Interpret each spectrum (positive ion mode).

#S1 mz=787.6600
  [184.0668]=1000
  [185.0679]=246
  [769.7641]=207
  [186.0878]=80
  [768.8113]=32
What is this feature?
Tentative composition C45H90N2O6P+. The selected precursor is its M+2 isotope peak. Elutes at 1344 s.

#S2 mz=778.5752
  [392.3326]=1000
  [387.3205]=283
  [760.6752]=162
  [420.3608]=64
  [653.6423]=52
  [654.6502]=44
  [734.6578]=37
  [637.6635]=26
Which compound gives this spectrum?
Tentatively the lipid PE 40:4 (C45H82NO8P, [M+H-H2O]+). Elutes at 1347 s.
Peaks: 392.3326 C28H42N+

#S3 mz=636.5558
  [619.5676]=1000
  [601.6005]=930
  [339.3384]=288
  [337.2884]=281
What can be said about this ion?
Likely inorganic or metal-containing ion. Elutes at 1351 s.

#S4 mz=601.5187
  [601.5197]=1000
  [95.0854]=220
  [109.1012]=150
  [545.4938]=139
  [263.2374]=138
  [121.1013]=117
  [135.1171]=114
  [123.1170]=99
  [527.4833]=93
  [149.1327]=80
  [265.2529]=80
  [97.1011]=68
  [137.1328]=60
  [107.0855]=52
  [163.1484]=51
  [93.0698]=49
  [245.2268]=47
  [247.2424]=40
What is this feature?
Tentative composition C39H69O4+. Elutes at 1351 s.
Peaks: 601.5197 C39H69O4+ (precursor); 545.4938 C36H65O3+; 527.4833 C36H63O2+; 265.2529 C18H33O+; 263.2374 C18H31O+; 247.2424 C18H31+; 245.2268 C18H29+; 163.1484 C12H19+; 149.1327 C11H17+; 137.1328 C10H17+; 135.1171 C10H15+; 123.1170 C9H15+; 121.1013 C9H13+; 109.1012 C8H13+; 107.0855 C8H11+; 97.1011 C7H13+; 95.0854 C7H11+; 93.0698 C7H9+

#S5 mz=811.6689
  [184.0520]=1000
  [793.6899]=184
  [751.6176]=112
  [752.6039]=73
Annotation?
Tentatively the lipid SM 42:3;O2 (C47H91N2O6P, [M+H]+). Elutes at 1353 s.

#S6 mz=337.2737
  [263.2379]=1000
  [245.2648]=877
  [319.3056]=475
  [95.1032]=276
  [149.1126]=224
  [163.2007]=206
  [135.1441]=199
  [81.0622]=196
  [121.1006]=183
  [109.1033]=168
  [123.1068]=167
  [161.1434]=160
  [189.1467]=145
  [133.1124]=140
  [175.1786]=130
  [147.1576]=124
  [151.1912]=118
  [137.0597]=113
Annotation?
Tentative composition C21H37O3+. Elutes at 1353 s.

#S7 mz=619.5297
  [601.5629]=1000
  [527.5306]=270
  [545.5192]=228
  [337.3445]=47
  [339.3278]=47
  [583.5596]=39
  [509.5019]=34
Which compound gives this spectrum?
Likely inorganic or metal-containing ion. Elutes at 1354 s.

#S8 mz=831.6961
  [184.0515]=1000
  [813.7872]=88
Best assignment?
Ion C47H96N2O7P+, likely [M+H]+ of C47H95N2O7P; structure open. This scan alone may not settle the call. Elutes at 1355 s.

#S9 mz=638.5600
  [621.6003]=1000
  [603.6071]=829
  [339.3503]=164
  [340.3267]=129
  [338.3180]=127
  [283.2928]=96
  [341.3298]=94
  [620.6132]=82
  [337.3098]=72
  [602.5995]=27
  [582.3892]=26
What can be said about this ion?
Likely inorganic or metal-containing ion. Elutes at 1357 s.

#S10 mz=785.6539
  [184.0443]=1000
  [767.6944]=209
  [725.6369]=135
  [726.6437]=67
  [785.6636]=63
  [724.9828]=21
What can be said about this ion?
Probably SM 40:2;O2, C45H89N2O6P, as [M+H]+. This scan alone may not settle the call. Elutes at 1358 s.

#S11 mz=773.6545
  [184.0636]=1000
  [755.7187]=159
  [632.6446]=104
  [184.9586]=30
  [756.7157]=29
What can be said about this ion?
Tentative composition C44H90N2O6P+. Elutes at 1361 s.

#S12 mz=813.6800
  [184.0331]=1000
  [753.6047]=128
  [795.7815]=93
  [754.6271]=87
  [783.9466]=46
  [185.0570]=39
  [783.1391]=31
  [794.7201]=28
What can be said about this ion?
Tentative composition C47H94N2O6P+. This scan alone may not settle the call. Much of the strong signal is not assigned to this ion. Elutes at 1361 s.

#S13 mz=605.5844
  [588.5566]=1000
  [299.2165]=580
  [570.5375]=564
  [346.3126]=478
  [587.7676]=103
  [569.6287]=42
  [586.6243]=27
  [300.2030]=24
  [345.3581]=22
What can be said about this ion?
Likely inorganic or metal-containing ion. This scan alone may not settle the call. Elutes at 1363 s.

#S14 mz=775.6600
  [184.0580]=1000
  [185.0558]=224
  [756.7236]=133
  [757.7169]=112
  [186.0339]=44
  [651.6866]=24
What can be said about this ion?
Tentative composition C44H90N2O6P+. The selected precursor is its M+2 isotope peak. Elutes at 1363 s.

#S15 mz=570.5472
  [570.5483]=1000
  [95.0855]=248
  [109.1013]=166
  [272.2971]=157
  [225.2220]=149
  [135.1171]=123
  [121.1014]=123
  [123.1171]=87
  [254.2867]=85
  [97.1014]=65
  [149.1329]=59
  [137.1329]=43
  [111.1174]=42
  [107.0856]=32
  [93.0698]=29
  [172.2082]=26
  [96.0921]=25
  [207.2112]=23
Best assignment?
Low-mass fragments fit 149.1329 C11H17+, 137.1329 C10H17+, 135.1171 C10H15+, 123.1171 C9H15+, 121.1014 C9H13+, 111.1174 C8H15+, 109.1013 C8H13+, 107.0856 C8H11+, 97.1014 C7H13+, 95.0855 C7H11+, 93.0698 C7H9+. No formula scored well. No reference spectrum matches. Elutes at 1363 s.

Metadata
Organism or sample type: Homo sapiens
MS platform: LTQ Velos ETD
Run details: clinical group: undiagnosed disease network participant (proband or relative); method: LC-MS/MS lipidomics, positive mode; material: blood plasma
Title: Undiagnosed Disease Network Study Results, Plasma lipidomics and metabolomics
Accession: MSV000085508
